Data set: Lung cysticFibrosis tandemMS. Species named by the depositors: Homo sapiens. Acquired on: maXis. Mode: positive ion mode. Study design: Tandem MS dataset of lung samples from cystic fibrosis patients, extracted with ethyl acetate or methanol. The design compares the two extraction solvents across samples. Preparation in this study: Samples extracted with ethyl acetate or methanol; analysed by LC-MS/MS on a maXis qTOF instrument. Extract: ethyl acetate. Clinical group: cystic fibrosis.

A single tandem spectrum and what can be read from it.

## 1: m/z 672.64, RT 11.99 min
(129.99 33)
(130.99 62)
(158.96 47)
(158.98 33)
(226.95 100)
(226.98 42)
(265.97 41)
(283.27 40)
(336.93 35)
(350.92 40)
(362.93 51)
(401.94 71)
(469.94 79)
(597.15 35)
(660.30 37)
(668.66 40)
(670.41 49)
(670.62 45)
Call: Likely inorganic or metal-containing ion. (p = 0.65)
